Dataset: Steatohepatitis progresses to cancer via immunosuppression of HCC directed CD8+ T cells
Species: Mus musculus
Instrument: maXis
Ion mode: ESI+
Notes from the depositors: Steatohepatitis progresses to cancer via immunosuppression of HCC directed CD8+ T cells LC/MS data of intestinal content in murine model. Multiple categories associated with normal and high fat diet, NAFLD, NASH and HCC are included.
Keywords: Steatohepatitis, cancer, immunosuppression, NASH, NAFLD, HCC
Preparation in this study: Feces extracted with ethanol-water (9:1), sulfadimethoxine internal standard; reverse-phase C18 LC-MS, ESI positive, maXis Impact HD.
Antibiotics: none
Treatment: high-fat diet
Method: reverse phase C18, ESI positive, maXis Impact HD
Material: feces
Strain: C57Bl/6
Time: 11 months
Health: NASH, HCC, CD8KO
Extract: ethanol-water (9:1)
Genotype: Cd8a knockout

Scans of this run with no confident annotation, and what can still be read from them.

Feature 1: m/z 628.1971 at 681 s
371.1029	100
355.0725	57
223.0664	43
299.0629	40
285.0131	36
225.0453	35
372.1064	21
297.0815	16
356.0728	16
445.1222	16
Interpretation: Likely siloxane background ion. (p = 0.95)

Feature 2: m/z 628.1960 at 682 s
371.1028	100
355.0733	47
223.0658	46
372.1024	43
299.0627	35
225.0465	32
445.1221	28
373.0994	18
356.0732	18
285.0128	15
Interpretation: Likely siloxane background ion. (p = 0.95)

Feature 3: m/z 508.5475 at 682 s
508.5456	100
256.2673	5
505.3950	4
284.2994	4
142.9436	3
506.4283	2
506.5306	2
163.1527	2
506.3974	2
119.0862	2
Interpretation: Best ion formula, uncertain: C34H70NO+. A better scan would help confirm this.

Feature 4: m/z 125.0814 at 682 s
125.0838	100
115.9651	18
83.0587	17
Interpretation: Best ion formula, uncertain: C5H9N4+. A better scan would help confirm this.

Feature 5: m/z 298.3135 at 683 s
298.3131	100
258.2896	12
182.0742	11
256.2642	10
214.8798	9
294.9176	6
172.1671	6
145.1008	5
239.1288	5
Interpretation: Best ion formula, uncertain: C19H40NO+. A better scan would help confirm this.

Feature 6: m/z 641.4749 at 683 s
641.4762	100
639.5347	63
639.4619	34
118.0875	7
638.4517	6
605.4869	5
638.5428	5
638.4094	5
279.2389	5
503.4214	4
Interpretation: Best ion formula, uncertain: C40H65O6+. A better scan would help confirm this.

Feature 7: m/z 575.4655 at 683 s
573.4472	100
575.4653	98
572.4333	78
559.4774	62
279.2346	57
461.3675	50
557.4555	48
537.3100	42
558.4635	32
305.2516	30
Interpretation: Best ion formula, uncertain: C36H63O5+. A better scan would help confirm this.

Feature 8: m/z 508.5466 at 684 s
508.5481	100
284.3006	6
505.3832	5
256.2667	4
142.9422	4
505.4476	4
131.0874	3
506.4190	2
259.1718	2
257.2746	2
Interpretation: Best ion formula, uncertain: C34H70NO+. A better scan would help confirm this.

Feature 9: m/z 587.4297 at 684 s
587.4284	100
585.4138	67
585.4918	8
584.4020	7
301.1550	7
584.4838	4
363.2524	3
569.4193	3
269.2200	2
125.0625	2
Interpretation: Best ion formula, uncertain: C36H59O6+. A better scan would help confirm this.

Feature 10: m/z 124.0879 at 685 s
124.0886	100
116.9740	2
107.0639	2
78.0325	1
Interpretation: Best ion formula, uncertain: C6H10N3+.

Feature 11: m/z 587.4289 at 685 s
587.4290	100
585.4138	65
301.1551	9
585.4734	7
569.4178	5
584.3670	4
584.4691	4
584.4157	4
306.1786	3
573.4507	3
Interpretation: Best ion formula, uncertain: C36H59O6+. A better scan would help confirm this.

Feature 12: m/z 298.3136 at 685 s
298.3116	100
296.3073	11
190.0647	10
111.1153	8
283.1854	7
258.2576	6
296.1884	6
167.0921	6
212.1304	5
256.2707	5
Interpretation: Best ion formula, uncertain: C19H40NO+. A better scan would help confirm this.

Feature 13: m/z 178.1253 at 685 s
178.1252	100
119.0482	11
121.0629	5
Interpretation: Ion formula C11H16NO+; adduct and structure open. A better scan would help confirm this. (p = 0.95).
Assigned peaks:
119.0482: C8H7O+ (C3H9N lost)
178.1252: C11H16NO+ precursor

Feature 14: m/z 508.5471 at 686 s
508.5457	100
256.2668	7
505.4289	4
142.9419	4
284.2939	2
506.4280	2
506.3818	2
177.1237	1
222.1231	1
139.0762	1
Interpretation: Best ion formula, uncertain: C34H70NO+. A better scan would help confirm this.

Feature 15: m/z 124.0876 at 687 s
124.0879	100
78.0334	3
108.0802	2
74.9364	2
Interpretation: Best ion formula, uncertain: C6H10N3+.

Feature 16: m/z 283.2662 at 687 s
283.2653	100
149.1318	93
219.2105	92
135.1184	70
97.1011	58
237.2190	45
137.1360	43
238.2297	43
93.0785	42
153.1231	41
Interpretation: Tentatively the lipid FA 16:1 ethyl ester (C18H34O2, [M+H]+).

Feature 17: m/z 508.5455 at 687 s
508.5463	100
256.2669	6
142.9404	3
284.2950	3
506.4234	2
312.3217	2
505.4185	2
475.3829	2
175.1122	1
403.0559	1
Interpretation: Best ion formula, uncertain: C34H70NO+. A better scan would help confirm this.

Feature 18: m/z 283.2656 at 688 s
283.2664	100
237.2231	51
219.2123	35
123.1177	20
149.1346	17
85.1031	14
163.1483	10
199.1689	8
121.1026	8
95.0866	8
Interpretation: Likely the lipid FA 16:1 ethyl ester (C18H34O2, [M+H]+). (p = 0.75).
Assigned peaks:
85.1031: C6H13+ (C12H22O2 lost)
95.0866: C7H11+ (C11H24O2 lost)
121.1026: C9H13+ (C9H22O2 lost)
123.1177: C9H15+ (C9H20O2 lost)
149.1346: C11H17+ (C7H18O2 lost)
199.1689: C12H23O2+ (C6H12 lost)
219.2123: C16H27+ (C2H8O2 lost)
237.2231: C16H29O+ (C2H6O lost)
283.2664: C18H35O2+ precursor

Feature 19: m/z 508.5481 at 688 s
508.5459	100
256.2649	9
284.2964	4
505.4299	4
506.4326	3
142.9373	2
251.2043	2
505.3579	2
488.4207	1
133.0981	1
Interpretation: Best ion formula, uncertain: C34H70NO+. A better scan would help confirm this.

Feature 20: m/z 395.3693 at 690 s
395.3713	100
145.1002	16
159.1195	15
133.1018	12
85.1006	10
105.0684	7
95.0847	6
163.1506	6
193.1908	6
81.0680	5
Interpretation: Best ion formula, uncertain: C29H47+.

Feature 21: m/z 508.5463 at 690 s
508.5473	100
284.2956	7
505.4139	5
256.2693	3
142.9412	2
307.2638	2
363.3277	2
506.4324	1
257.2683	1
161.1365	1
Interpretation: Best ion formula, uncertain: C34H70NO+. A better scan would help confirm this.

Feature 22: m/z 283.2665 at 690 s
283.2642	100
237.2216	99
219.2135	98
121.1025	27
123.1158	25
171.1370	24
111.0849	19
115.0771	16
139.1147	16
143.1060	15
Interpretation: Tentatively the lipid FA 16:1 ethyl ester (C18H34O2, [M+H]+). A better scan would help confirm this. (p = 0.68).
Assigned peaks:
115.0771: C6H11O2+ (C12H24 lost)
121.1025: C9H13+ (C9H22O2 lost)
139.1147: C9H15O+ (C9H20O lost)
143.1060: C8H15O2+ (C10H20 lost)
219.2135: C16H27+ (C2H8O2 lost)
237.2216: C16H29O+ (C2H6O lost)
283.2642: C18H35O2+ precursor

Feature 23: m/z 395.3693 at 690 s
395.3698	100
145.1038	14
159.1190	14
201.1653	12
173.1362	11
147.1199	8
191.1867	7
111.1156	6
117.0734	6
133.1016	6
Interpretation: Best ion formula, uncertain: C29H47+.

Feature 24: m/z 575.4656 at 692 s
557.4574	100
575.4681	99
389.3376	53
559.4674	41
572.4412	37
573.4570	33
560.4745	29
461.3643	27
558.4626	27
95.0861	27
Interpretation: Best ion formula, uncertain: C36H63O5+. A better scan would help confirm this.

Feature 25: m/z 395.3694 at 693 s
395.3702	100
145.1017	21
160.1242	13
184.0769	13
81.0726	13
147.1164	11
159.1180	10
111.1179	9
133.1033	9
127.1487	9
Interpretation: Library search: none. Candidate ion formulas, none certain: C24H47N2O2+ (score 0.08, explains 76%). Fragments with one fitting formula: 127.1487 C9H19+, 111.1179 C8H15+.

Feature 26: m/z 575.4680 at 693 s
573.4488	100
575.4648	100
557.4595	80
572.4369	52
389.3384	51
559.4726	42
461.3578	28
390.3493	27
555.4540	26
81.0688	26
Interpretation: Best ion formula, uncertain: C36H63O5+. A better scan would help confirm this.

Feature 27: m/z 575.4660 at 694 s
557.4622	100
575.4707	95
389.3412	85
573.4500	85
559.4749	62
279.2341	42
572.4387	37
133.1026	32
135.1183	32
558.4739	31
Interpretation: Best ion formula, uncertain: C36H63O5+. A better scan would help confirm this. (p = 0.83).
Assigned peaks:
133.1026: C10H13+
135.1183: C10H15+
279.2341: C18H31O2+
389.3412: C26H45O2+ (C10H18O3 lost)
557.4622: C36H61O4+ (H2O lost)
575.4707: C36H63O5+ precursor

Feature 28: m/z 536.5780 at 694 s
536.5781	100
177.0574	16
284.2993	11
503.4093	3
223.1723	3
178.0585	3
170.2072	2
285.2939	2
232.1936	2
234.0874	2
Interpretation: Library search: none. No formula scored well.

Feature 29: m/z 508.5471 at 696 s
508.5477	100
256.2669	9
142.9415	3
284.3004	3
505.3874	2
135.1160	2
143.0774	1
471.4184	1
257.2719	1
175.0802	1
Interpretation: Best ion formula, uncertain: C34H70NO+. A better scan would help confirm this.

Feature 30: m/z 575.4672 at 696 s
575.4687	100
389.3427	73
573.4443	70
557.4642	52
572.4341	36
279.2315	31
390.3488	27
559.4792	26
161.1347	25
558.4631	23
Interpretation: Best ion formula, uncertain: C36H63O5+. A better scan would help confirm this. (p = 0.80).
Assigned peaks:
161.1347: C12H17+
279.2315: C18H31O2+
389.3427: C26H45O2+ (C10H18O3 lost)
557.4642: C36H61O4+ (H2O lost)
575.4687: C36H63O5+ precursor

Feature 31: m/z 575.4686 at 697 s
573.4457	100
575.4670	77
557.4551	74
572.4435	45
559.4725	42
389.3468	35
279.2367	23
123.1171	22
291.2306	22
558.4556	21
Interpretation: Best ion formula, uncertain: C36H63O5+. (p = 0.57).
Assigned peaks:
123.1171: C9H15+
279.2367: C18H31O2+
389.3468: C26H45O2+ (C10H18O3 lost)
557.4551: C36H61O4+ (H2O lost)
575.4670: C36H63O5+ precursor

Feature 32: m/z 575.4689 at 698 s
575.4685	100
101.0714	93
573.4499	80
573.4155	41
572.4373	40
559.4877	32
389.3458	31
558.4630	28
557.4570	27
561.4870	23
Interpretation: Best ion formula, uncertain: C36H63O5+.

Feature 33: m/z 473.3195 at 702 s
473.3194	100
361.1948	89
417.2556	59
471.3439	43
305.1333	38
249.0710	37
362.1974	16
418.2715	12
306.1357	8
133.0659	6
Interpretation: Likely formula C29H45O3P ([M+H]+, ion C29H46O3P+). (p = 0.87).
Possible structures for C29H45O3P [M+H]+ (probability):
CC(C)(C)c1ccc(OP(C)(=O)Oc2ccc(C(C)(C)C)cc2C(C)(C)C)c(C(C)(C)C)c1: 25%
bis(2,4-ditert-butylphenyl) methyl phosphite, COP(Oc1ccc(C(C)(C)C)cc1C(C)(C)C)Oc1ccc(C(C)(C)C)cc1C(C)(C)C: 14%
Cc1cc(C(C)(C)C)c(OP(O)Oc2ccc(C(C)(C)C)cc2C(C)(C)C)c(C(C)(C)C)c1: 11%
not listed: 50%
Assigned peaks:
305.1333: C17H22O3P+ (C12H24 lost)
361.1948: C21H30O3P+ (C8H16 lost)
417.2556: C25H38O3P+ (C4H8 lost)
473.3194: C29H46O3P+ precursor

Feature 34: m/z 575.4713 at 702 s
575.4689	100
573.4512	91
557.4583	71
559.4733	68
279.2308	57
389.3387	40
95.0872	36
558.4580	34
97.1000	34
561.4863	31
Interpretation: Best ion formula, uncertain: C36H63O5+. A better scan would help confirm this.
